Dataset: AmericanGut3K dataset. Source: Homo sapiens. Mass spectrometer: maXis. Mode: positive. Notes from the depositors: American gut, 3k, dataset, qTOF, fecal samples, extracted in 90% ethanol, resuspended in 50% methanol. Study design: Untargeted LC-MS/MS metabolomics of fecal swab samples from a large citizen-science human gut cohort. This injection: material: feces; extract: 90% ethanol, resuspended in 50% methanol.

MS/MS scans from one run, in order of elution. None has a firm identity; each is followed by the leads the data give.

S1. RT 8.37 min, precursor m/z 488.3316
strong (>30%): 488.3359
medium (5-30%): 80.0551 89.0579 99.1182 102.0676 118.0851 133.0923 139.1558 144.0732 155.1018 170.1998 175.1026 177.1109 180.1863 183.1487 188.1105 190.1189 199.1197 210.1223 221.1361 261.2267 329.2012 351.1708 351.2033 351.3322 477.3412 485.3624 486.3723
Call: By mass alone: 118.0851 C5H12NO2+. Formula: undetermined. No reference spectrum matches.

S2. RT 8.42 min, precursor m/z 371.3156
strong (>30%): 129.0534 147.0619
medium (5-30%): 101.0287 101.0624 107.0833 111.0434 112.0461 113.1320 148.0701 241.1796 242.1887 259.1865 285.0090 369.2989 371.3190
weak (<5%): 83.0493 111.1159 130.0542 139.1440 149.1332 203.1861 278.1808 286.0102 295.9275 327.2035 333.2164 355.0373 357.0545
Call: Composition C22H43O4+; not identified further. This scan alone may not settle the call.
Peaks: 371.3190: precursor | 241.1796: C14H25O3+ | 149.1332: C11H17+ | 129.0534: C6H9O3+ | 113.1320: C8H17+ | 111.0434: C6H7O2+ | 83.0493: C5H7O+

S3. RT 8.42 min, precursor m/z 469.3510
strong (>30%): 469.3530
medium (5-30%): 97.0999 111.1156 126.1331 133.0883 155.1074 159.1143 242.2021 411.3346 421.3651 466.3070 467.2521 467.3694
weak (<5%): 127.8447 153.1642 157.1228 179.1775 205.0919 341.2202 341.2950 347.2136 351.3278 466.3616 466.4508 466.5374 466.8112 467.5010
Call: By mass alone: 157.1228 C9H17O2+, 153.1642 C11H21+, 111.1156 C8H15+. Formula: undetermined. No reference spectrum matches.

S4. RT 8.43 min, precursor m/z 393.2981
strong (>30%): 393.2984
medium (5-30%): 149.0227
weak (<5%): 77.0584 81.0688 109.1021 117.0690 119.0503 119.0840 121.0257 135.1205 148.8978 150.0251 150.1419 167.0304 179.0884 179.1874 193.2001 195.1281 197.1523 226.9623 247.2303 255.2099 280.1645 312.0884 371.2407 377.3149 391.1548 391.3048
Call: Tentative composition C24H41O4+. This scan alone may not settle the call.

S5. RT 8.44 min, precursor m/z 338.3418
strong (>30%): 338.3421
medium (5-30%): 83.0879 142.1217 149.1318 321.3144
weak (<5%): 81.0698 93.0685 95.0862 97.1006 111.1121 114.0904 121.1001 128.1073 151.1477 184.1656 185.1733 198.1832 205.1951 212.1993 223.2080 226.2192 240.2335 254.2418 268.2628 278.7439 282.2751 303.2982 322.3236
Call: Likely the lipid FA 22:1 amide (C22H43NO, [M+H]+).
Peaks: 338.3421: precursor | 321.3144: C22H41O+ (NH3 lost) | 268.2628: C17H34NO+ (C5H10 lost) | 212.1993: C13H26NO+ | 151.1477: C11H19+ | 149.1318: C11H17+ | 142.1217: C8H16NO+ | 128.1073: C7H14NO+ | 121.1001: C9H13+ | 114.0904: C6H12NO+ | 97.1006: C7H13+ | 95.0862: C7H11+ | 81.0698: C6H9+

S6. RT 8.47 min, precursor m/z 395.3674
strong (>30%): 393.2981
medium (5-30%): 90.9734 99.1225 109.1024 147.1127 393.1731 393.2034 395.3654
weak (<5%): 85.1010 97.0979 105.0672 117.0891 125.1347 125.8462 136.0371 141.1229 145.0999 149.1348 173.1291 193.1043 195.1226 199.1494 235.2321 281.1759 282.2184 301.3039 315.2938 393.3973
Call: Tentative composition C29H47+. This scan alone may not settle the call. Some main peaks are unassigned, so the spectrum may be mixed.

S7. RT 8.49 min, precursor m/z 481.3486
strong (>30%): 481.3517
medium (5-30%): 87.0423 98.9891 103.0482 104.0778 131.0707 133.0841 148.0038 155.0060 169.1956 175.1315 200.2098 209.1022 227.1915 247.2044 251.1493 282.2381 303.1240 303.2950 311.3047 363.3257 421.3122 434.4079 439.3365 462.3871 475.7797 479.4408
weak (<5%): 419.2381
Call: Tentative composition C26H50NaO6+. Another ion of the same compound would help confirm this.

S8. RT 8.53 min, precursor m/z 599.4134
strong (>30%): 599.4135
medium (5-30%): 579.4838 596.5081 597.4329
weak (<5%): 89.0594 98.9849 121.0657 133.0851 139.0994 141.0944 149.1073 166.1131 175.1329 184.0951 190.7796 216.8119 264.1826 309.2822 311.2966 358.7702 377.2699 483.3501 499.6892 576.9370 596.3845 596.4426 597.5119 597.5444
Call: Tentative composition C33H59O9+. This scan alone may not settle the call.

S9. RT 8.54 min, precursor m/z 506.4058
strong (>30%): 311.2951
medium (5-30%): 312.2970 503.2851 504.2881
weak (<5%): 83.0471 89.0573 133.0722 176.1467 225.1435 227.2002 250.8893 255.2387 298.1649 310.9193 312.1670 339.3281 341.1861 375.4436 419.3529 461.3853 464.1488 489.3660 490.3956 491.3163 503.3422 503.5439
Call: Tentative composition C27H56NO7+. Another ion of the same compound would help confirm this.
Peaks: 311.2951: C20H39O2+

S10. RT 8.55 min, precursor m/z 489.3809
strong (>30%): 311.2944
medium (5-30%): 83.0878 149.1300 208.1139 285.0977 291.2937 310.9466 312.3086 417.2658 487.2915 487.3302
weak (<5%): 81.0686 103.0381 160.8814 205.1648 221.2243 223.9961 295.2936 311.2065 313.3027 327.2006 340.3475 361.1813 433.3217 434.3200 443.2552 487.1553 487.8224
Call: Tentative composition C27H53O7+. This scan alone may not settle the call.
Peaks: 311.2944: C20H39O2+ | 103.0381: C4H7O3+

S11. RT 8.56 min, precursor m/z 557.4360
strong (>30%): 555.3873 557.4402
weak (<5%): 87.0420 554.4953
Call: Tentative composition C30H62NaO7+. Another ion of the same compound would help confirm this.

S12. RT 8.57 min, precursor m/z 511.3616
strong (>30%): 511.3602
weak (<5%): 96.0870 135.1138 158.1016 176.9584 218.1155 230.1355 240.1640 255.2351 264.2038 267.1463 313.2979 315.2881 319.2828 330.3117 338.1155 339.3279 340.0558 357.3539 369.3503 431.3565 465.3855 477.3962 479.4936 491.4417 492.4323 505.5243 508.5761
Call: Tentative composition C27H52NaO7+. Another ion of the same compound would help confirm this.

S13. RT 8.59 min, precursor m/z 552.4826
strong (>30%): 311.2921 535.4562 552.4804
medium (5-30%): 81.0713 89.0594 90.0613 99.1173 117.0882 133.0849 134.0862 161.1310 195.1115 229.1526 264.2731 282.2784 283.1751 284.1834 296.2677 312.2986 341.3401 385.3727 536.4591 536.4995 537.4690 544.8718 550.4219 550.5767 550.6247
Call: Ion C30H66NO7+, likely [M+NH4]+ of C30H62O7; structure open. This scan alone may not settle the call.
Peaks: 552.4804: precursor | 535.4562: C30H63O7+ (NH3 lost) | 283.1751: C12H27O7+ | 282.2784: C18H36NO+ | 99.1173: C7H15+
Candidates for C30H62O7 [M+NH4]+, with the chance of each: 0.39 CCCCCCCCCCCCCCCCCCOCCOCCOCCOCCOCCOCCO | 0.61 something else

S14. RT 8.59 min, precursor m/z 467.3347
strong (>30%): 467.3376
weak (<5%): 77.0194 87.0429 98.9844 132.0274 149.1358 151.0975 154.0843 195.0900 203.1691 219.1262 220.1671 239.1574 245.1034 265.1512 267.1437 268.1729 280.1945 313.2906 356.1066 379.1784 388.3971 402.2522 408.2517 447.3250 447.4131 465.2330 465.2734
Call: Tentative composition C27H47O6+. This scan alone may not settle the call.

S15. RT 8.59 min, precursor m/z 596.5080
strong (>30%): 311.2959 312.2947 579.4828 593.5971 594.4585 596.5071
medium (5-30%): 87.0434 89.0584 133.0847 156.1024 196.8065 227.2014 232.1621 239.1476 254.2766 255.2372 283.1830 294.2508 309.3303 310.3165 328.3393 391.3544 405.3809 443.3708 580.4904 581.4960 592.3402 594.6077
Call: Tentative composition C32H70NO8+. This scan alone may not settle the call.

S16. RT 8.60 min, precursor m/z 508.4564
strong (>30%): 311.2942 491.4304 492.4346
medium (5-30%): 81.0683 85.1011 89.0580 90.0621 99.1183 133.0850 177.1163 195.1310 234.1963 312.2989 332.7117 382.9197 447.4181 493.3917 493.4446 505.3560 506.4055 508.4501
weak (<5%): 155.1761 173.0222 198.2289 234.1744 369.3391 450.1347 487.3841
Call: Neutral losses: NH3 to 491.4304. By mass alone: 85.1011 C6H13+. Formula: undetermined. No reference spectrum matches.

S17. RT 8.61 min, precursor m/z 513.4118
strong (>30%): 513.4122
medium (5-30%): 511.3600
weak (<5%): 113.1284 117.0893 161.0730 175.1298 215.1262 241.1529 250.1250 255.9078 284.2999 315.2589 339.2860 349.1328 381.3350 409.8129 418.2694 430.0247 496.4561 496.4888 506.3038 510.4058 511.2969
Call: Tentative composition C28H58NaO6+. Another ion of the same compound would help confirm this.

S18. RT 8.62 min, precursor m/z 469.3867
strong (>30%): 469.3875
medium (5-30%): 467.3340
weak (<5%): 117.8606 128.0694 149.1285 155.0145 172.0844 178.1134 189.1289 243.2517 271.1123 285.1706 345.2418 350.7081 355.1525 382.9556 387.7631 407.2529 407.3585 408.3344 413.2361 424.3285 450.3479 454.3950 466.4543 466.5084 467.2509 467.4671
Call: Tentative composition C26H54NaO5+. Another ion of the same compound would help confirm this.

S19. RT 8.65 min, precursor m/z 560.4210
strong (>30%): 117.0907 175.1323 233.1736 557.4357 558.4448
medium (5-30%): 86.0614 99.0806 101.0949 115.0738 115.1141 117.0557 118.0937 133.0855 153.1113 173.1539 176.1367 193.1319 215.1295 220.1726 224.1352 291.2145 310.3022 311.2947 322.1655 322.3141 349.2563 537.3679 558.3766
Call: By mass alone: 173.1539 C10H21O2+, 99.0806 C6H11O+. Formula: undetermined. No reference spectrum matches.
